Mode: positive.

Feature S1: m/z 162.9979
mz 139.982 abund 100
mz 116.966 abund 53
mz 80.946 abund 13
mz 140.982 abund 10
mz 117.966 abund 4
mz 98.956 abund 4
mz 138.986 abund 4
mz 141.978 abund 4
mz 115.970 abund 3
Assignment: Reads as inorganic or metal-containing ion. (p = 0.80). Elutes at 1.6 min.

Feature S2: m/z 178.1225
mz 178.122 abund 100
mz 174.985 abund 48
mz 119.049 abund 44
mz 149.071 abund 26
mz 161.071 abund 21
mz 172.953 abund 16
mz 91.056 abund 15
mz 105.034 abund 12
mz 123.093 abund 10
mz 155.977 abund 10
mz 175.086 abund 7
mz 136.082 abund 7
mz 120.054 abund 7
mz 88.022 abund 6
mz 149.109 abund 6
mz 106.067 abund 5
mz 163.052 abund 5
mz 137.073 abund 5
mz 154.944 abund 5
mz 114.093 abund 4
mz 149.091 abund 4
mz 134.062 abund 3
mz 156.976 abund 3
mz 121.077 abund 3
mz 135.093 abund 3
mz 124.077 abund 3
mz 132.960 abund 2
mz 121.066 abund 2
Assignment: Ion formula C11H16NO+; adduct and structure open. Elutes at 1.6 min.

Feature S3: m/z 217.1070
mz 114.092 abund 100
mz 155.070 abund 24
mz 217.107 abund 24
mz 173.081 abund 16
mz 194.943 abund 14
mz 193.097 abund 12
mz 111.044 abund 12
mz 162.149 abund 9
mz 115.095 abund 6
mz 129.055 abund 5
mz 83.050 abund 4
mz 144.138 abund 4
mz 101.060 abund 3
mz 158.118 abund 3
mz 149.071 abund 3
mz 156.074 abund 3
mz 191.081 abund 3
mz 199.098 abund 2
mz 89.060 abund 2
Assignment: Best ion formula, uncertain: C10H17O5+. Some main peaks are unassigned, so the spectrum may be mixed. Elutes at 1.6 min.

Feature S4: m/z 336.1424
mz 336.143 abund 100 C16H19N5NaO2+ precursor
mz 214.059 abund 11 C9H9N3NaO2+
mz 114.092 abund 6 C6H12NO+
mz 319.121 abund 1
mz 290.204 abund 1
mz 145.075 abund 1 C7H10N2Na+
mz 257.954 abund 1
Assignment: Best ion formula, uncertain: C16H19N5NaO2+. A better scan would help confirm this. (p = 0.73). Elutes at 1.6 min.

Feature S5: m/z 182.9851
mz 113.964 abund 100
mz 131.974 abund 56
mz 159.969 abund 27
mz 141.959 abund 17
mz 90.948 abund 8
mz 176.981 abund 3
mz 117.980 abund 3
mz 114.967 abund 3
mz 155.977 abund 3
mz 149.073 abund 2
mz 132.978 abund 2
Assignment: Reads as inorganic or metal-containing ion. (p = 0.80). Elutes at 1.6 min.

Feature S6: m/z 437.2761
mz 193.097 abund 100 C10H13N2O2+
mz 158.117 abund 56 C8H16NO2+
mz 114.092 abund 26 C6H12NO+
mz 437.276 abund 22 C22H37N4O5+ precursor
mz 194.100 abund 13
mz 245.186 abund 10 C12H25N2O3+
mz 159.123 abund 6
mz 193.073 abund 3
mz 149.073 abund 3
Assignment: Best ion formula, uncertain: C22H37N4O5+. (p = 0.61). Elutes at 1.6 min.

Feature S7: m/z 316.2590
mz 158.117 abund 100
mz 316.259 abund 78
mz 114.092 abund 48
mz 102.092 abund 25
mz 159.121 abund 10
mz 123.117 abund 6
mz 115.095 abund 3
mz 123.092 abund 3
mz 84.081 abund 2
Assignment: Ranked ion formulas (unconfirmed): C16H34N3O3+, score 0.75. If right, neutral C16H33N3O3, [M+H]+. If C16H34N3O3+: main product ions: 158.117 C8H16NO2+, 123.117 C9H15+, 114.092 C6H12NO+, 102.092 C5H12NO+. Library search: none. Elutes at 1.7 min.

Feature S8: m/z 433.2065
mz 155.070 abund 100
mz 433.206 abund 37 C20H33O10+ precursor
mz 173.081 abund 22 C8H13O4+
mz 217.107 abund 16 C10H17O5+
mz 111.044 abund 13 C6H7O2+
mz 156.074 abund 10
mz 389.180 abund 9 C18H29O9+
mz 83.050 abund 6 C5H7O+
mz 127.075 abund 4 C7H11O2+
mz 129.055 abund 4 C6H9O3+
mz 101.060 abund 2
mz 174.084 abund 2
mz 218.110 abund 2
mz 113.060 abund 2
mz 261.133 abund 2
Assignment: [M+H]+ of C20H32O10; best candidate, uncertain: 1,4,7,14,17,20-hexaoxacyclohexacosane-8,13,21,26-tetrone, O=C1CCCCC(=O)OCCOCCOC(=O)CCCCC(=O)OCCOCCO1. (p = 0.67). Elutes at 1.7 min.
Possible structures for C20H32O10 [M+H]+ (probability): 1,4,7,14,17,20-hexaoxacyclohexacosane-8,13,21,26-tetrone, O=C1CCCCC(=O)OCCOCCOC(=O)CCCCC(=O)OCCOCCO1, p=0.67; something else, p=0.33

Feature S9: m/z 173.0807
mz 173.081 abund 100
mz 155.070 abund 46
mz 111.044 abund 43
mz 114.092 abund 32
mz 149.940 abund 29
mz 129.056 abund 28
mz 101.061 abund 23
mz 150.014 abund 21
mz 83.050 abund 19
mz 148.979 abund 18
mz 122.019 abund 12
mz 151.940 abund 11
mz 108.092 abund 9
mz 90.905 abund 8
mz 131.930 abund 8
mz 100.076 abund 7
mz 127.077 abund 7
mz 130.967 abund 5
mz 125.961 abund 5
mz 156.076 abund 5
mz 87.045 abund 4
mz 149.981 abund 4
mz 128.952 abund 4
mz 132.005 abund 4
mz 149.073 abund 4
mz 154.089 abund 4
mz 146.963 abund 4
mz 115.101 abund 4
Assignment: Best ion formula, uncertain: C8H13O4+. May be an in-source fragment. Elutes at 1.7 min.

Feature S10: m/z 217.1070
mz 114.092 abund 100
mz 155.070 abund 70
mz 217.106 abund 47 C10H17O5+ precursor
mz 173.081 abund 24 C8H13O4+
mz 111.044 abund 22 C6H7O2+
mz 194.943 abund 14
mz 193.097 abund 11
mz 129.055 abund 10 C6H9O3+
mz 83.050 abund 9 C5H7O+
mz 156.074 abund 7
mz 115.095 abund 7
mz 101.060 abund 5 C5H9O2+
mz 199.098 abund 4 C10H15O4+
mz 191.081 abund 4
mz 87.045 abund 4
mz 127.076 abund 4
mz 158.117 abund 3
mz 85.065 abund 3
mz 83.086 abund 3
mz 149.071 abund 3
mz 89.024 abund 2
mz 89.060 abund 2
mz 174.085 abund 2
Assignment: Best ion formula, uncertain: C10H17O5+. Class: Carboxylic acids and derivatives. (p = 0.78). Elutes at 1.7 min.

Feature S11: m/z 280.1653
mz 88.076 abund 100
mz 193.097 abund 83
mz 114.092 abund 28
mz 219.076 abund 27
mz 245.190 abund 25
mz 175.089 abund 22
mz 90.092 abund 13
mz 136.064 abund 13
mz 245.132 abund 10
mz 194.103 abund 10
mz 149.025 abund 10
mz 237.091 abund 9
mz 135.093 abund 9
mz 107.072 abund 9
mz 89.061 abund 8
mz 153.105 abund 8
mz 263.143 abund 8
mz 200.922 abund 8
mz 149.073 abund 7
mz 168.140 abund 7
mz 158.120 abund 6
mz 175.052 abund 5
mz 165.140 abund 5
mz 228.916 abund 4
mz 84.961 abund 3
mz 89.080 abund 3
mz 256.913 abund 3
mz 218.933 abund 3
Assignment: Low-mass fragments fit 165.140 C10H17N2+, 90.092 C4H12NO+, 88.076 C4H10NO+. No confident formula. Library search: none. Elutes at 1.7 min.

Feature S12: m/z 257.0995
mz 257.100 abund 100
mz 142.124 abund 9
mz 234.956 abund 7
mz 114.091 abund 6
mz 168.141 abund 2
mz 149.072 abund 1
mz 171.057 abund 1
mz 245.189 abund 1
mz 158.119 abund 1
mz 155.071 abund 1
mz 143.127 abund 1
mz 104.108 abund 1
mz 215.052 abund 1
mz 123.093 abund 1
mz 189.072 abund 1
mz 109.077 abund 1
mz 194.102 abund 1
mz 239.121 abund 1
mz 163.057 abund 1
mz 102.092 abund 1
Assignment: Best ion formula, uncertain: C10H18NaO6+. This ion alone may not settle the call. Elutes at 1.7 min.

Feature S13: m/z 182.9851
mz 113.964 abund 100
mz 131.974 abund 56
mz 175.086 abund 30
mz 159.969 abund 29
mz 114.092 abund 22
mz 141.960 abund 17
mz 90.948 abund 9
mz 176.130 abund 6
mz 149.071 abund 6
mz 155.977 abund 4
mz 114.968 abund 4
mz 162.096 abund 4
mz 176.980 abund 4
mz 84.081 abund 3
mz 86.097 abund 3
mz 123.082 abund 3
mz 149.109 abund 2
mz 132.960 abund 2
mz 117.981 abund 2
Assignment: Reads as inorganic or metal-containing ion. (p = 0.80). Elutes at 1.7 min.

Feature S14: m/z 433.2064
mz 155.070 abund 100
mz 433.206 abund 36 C20H33O10+ precursor
mz 173.081 abund 20 C8H13O4+
mz 217.107 abund 16 C10H17O5+
mz 111.044 abund 13 C6H7O2+
mz 156.073 abund 9
mz 389.180 abund 8 C18H29O9+
mz 83.050 abund 7 C5H7O+
mz 129.055 abund 5 C6H9O3+
mz 127.075 abund 4
mz 174.084 abund 2
mz 390.182 abund 2
mz 261.133 abund 2
mz 345.154 abund 2
Assignment: [M+H]+ of C20H32O10; best candidate, uncertain: 1,4,7,14,17,20-hexaoxacyclohexacosane-8,13,21,26-tetrone, O=C1CCCCC(=O)OCCOCCOC(=O)CCCCC(=O)OCCOCCO1. Class: Carboxylic acids and derivatives. (p = 0.67). Elutes at 1.8 min.
Possible structures for C20H32O10 [M+H]+ (probability): 1,4,7,14,17,20-hexaoxacyclohexacosane-8,13,21,26-tetrone, O=C1CCCCC(=O)OCCOCCOC(=O)CCCCC(=O)OCCOCCO1, p=0.67; something else, p=0.33

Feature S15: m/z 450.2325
mz 155.070 abund 100
mz 433.207 abund 76 C20H33O10+
mz 173.081 abund 25 C8H13O4+
mz 434.210 abund 21
mz 303.101 abund 19
mz 217.110 abund 15 C13H15NO2+•
mz 111.046 abund 14
mz 114.093 abund 12
mz 229.067 abund 12
mz 389.188 abund 12
mz 200.076 abund 5 C5H14NO7+
mz 156.076 abund 5
mz 158.119 abund 5
mz 387.871 abund 3
mz 273.012 abund 3
mz 83.050 abund 3
mz 129.056 abund 3
mz 409.891 abund 2
mz 127.077 abund 2
mz 102.879 abund 2
Assignment: [M+NH4]+ of C20H32O10; best candidate, uncertain: 1,4,7,14,17,20-hexaoxacyclohexacosane-8,13,21,26-tetrone, O=C1CCCCC(=O)OCCOCCOC(=O)CCCCC(=O)OCCOCCO1. A better scan would help confirm this. (p = 0.52). Elutes at 1.8 min.
Possible structures for C20H32O10 [M+NH4]+ (probability): 1,4,7,14,17,20-hexaoxacyclohexacosane-8,13,21,26-tetrone, O=C1CCCCC(=O)OCCOCCOC(=O)CCCCC(=O)OCCOCCO1, p=0.52; something else, p=0.48

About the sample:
Source: Homo sapiens
Acquired on: Q Exactive
Preparation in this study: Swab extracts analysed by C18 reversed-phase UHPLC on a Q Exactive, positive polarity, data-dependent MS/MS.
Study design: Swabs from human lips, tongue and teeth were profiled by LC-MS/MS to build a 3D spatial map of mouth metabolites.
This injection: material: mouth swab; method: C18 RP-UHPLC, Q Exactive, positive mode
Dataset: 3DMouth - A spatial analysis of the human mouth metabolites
Tags: Human, Swab, Mouth, Teeth
